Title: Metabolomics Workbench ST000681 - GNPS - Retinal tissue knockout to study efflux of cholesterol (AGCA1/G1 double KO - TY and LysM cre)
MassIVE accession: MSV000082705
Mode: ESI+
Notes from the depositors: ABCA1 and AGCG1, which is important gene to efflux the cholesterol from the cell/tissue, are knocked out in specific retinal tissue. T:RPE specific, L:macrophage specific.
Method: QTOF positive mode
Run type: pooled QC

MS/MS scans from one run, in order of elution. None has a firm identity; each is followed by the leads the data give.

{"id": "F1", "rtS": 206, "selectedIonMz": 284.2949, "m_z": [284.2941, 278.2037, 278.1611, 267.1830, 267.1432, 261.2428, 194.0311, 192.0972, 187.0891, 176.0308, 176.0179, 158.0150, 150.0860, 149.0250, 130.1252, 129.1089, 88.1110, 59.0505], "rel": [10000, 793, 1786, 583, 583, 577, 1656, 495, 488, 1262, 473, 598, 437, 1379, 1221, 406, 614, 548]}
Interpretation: Tentative composition C18H38NO+.

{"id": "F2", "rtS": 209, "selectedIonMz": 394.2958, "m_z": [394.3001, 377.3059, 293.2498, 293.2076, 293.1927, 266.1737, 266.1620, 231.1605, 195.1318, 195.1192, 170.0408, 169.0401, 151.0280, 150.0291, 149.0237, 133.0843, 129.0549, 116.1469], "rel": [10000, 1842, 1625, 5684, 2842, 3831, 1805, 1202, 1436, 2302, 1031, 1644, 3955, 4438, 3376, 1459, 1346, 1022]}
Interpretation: Fragments with one fitting formula: 150.0291 C6H4N3O2+, 129.0549 C6H9O3+.

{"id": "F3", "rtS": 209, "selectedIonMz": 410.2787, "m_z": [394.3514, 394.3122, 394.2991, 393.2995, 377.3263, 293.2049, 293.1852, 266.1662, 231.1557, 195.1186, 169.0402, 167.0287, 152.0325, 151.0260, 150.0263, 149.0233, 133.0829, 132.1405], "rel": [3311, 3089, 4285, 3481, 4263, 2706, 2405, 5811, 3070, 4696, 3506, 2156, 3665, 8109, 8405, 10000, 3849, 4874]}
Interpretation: No confident match or formula.

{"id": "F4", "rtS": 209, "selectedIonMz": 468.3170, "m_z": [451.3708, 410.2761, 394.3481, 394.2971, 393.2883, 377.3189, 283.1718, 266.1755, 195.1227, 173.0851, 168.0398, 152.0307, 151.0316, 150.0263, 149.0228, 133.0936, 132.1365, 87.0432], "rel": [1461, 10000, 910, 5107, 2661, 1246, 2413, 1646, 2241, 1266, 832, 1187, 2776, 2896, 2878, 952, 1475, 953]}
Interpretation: Fragments with one fitting formula: 168.0398 C6H6N3O3+, 87.0432 C4H7O2+.

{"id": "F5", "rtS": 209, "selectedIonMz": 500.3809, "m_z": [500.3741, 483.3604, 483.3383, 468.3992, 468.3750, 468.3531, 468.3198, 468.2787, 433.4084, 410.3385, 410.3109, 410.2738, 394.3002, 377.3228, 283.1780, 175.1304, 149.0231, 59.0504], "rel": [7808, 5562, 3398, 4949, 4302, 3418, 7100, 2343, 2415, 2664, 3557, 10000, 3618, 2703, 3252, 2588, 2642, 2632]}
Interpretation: Losses from the precursor: CH4O to 468.3531.

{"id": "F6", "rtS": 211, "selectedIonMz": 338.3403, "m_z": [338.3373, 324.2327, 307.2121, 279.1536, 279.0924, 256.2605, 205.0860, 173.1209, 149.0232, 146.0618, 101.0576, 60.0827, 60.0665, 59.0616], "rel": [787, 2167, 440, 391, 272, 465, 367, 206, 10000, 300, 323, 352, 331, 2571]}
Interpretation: Tentative composition C22H44NO+. A better scan would help confirm this. Much of the strong signal is not assigned to this ion.

{"id": "F7", "rtS": 216, "selectedIonMz": 686.4641, "m_z": [504.4263, 504.3726, 504.3033, 469.3535, 446.3761, 429.2378, 428.3656, 391.2856, 279.1593, 205.0855, 167.0328, 149.0226], "rel": [799, 402, 211, 486, 776, 724, 1871, 10000, 4375, 1023, 999, 3596], "ann": ["C28H58NO6+ loss of C12H6O2", "", "", "C27H49O6+", "C32H48N+", "", "C29H48O2+•", "C24H39O4+", "C16H23O4+", "C12H13O3+", "C8H7O4+", "C8H5O3+"]}
Interpretation: Tentative composition C40H64NO8+. This ion alone may not settle the call. Confidence 0.62.

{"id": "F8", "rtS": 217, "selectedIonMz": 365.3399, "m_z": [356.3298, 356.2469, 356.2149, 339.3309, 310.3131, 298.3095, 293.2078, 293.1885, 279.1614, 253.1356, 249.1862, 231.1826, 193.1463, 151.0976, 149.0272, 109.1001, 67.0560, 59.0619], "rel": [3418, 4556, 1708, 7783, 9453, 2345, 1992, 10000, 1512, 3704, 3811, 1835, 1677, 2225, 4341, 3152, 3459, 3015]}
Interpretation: Not annotated.

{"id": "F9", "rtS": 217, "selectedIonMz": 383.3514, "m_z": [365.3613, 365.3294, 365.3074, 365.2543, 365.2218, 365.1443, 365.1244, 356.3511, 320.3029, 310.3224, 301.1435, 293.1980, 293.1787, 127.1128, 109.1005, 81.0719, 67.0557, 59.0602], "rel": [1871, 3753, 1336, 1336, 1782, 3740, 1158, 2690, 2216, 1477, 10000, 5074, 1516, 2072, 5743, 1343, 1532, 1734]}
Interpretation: Fragments with one fitting formula: 109.1005 C8H13+, 59.0602 C2H7N2+.

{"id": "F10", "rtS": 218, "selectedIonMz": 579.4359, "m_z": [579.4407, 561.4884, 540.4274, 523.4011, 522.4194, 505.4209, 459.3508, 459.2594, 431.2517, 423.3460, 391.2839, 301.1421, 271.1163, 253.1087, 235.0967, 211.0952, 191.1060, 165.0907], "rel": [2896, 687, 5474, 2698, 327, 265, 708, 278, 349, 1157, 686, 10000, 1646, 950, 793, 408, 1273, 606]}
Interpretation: Candidate ion formulas, none certain: C33H59N2O6+ (85% of fragment height).

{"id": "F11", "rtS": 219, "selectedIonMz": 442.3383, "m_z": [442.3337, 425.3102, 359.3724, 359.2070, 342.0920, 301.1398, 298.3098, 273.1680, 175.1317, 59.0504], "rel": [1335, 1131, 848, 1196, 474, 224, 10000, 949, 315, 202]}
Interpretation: Losses from the precursor: NH3 to 425.3102.

{"id": "F12", "rtS": 222, "selectedIonMz": 380.2798, "m_z": [312.3486, 312.3236, 312.1523, 295.2025, 295.1850, 285.1767, 256.2694, 251.0488, 221.1107, 195.1243, 149.0207, 115.0725, 102.1281, 101.0652, 88.1138, 60.0823, 59.0595], "rel": [789, 3091, 541, 526, 338, 665, 1305, 346, 390, 956, 789, 446, 10000, 213, 452, 547, 403], "ann": ["", "", "", "", "", "", "", "", "", "", "", "", "C6H16N+", "", "", "", ""]}
Interpretation: Tentative composition C22H38NO4+. Confidence 0.74.

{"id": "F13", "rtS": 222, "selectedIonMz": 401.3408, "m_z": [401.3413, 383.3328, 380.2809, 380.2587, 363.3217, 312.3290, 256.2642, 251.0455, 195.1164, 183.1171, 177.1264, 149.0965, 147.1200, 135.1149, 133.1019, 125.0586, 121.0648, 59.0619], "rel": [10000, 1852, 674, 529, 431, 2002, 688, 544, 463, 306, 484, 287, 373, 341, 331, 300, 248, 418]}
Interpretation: Tentative composition C27H45O2+.

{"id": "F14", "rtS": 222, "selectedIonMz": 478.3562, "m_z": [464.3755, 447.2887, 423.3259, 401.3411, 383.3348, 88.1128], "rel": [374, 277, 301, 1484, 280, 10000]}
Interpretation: Fragments with one fitting formula: 88.1128 C5H14N+. Candidate ion formulas, none certain: C28H48NO5+ (65% of fragment height).

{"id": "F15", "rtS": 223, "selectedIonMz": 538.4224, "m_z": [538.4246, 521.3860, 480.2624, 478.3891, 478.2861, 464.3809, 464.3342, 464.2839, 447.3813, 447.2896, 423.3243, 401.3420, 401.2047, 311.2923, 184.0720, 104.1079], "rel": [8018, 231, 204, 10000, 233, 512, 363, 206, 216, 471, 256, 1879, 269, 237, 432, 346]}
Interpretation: Tentative composition C28H61NO6P+. A better scan would help confirm this. Much of the strong signal is not assigned to this ion.

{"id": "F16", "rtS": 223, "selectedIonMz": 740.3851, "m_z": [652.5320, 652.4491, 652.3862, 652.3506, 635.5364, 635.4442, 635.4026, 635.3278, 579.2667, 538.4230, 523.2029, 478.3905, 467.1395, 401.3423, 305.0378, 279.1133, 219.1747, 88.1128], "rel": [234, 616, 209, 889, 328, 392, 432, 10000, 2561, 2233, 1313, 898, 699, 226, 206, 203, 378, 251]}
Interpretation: Candidate ion formulas, none certain: C37H58NO14+ (80% of fragment height).

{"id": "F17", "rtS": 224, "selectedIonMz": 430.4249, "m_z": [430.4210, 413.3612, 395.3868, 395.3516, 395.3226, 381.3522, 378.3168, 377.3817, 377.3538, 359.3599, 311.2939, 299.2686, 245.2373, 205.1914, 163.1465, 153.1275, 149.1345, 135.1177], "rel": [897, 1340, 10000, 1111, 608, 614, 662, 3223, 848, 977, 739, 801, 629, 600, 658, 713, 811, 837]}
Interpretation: Losses from the precursor: H2O + NH3 to 395.3868. Fragments with one fitting formula: 153.1275 C10H17O+.

{"id": "F18", "rtS": 230, "selectedIonMz": 512.3970, "m_z": [495.3719, 477.3621, 467.3746, 449.3623, 435.3454, 421.3688, 407.3538, 379.3560, 336.3251, 336.2350, 336.1995, 336.1291, 335.3322, 327.2012, 319.2964, 177.0882, 155.0699, 133.0858], "rel": [6847, 3129, 4353, 3201, 1346, 8444, 2089, 3976, 10000, 1781, 1574, 5952, 1675, 5338, 4258, 1265, 1369, 2389], "ann": ["", "", "C28H51O5+ loss of CH3NO", "C28H49O4+ loss of CH5NO2", "C27H47O4+ loss of C2H7NO2", "C27H49O3+ loss of C2H5NO3", "C26H47O3+ loss of C3H7NO3", "C25H47O2+ loss of C4H7NO4", "C22H42NO+ loss of C7H12O5", "", "", "", "C23H43O+ loss of C6H11NO5", "", "", "", "C8H11O3+", ""]}
Interpretation: Tentative composition C29H54NO6+. A better scan would help confirm this. Confidence 0.79.

{"id": "F19", "rtS": 239, "selectedIonMz": 796.5494, "m_z": [796.5508, 778.5411, 738.5051, 737.4742, 613.4799, 456.3705, 439.3430, 421.3326, 415.2747, 395.3538, 379.3238, 361.3083, 351.3262, 335.3287, 333.3156, 315.3061, 312.3275, 184.0726], "rel": [10000, 5630, 125, 732, 478, 1120, 2620, 144, 263, 195, 205, 369, 1079, 155, 909, 461, 134, 2347], "ann": ["precursor", "", "", "C39H71NaO9P+ loss of C3H9N", "", "", "", "", "", "", "", "", "C23H43O2+", "", "C23H41O+", "C23H39+", "", ""]}
Interpretation: Tentative composition C42H80NNaO9P+. Class: Glycerophospholipids. This ion alone may not settle the call. Confidence 0.71.

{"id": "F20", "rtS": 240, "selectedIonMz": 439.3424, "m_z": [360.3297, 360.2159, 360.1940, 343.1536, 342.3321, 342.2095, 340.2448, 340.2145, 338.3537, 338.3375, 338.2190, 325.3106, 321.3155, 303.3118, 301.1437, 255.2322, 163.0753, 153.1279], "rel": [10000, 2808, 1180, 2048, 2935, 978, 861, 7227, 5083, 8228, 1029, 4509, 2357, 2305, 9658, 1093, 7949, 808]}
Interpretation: Ion formula C26H47O5+; adduct and structure open. This ion alone may not settle the call. Much of the strong signal is not assigned to this ion.

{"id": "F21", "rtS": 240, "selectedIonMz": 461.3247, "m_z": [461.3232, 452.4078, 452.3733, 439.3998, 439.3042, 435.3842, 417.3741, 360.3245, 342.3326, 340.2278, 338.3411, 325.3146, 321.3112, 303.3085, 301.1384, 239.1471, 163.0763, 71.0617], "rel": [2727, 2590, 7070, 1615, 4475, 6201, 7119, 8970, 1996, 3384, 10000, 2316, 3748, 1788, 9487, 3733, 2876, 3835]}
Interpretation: Ion formula C26H46NaO5+; adduct and structure open. This ion alone may not settle the call. Much of the strong signal is not assigned to this ion.

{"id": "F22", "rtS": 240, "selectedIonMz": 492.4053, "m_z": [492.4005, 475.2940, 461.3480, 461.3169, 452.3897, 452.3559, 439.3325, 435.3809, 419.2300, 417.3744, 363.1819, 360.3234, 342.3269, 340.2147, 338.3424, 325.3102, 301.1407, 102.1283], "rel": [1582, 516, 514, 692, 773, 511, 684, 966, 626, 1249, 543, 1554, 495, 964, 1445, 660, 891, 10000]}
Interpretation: Candidate ion formulas, none certain: C30H54NO4+ (62% of fragment height). The first would be C30H53NO4 as [M+H]+. Assuming C30H54NO4+: fragments: 435.3809 C28H51O3+, 417.3744 C28H49O2+, 338.3424 C22H44NO+, 325.3102 C21H41O2+, 102.1283 C6H16N+.

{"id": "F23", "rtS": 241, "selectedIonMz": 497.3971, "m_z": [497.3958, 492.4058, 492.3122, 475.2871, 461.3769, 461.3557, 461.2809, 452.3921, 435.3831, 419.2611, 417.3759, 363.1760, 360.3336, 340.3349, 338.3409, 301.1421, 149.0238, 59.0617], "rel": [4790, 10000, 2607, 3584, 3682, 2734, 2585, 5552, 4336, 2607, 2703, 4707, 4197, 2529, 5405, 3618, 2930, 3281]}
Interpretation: Tentative composition C28H53N2O5+. This ion alone may not settle the call. Much of the strong signal is not assigned to this ion.

{"id": "F24", "rtS": 241, "selectedIonMz": 774.5660, "m_z": [774.5669, 756.5568, 590.4536, 590.3265, 581.5265, 581.4567, 573.4015, 526.4523, 492.4030, 184.0720], "rel": [3032, 8691, 10000, 231, 278, 4429, 370, 331, 827, 3906], "ann": ["precursor", "C42H79NO8P+ loss of H2O", "C32H65NO6P+ loss of C10H16O3", "", "", "", "", "", "C30H54NO4+", "C5H15NO4P+"]}
Interpretation: Tentatively the lipid PC 34:2;O (C42H80NO9P, [M+H]+). Confidence 0.70.

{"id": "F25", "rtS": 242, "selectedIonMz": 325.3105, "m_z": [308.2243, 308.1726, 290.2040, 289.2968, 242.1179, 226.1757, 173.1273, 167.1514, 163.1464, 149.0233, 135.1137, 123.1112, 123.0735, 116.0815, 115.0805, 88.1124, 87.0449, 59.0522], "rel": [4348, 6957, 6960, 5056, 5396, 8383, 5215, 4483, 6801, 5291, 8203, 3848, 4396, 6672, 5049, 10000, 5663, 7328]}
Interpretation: Fragments with one fitting formula: 88.1124 C5H14N+, 87.0449 C4H7O2+.
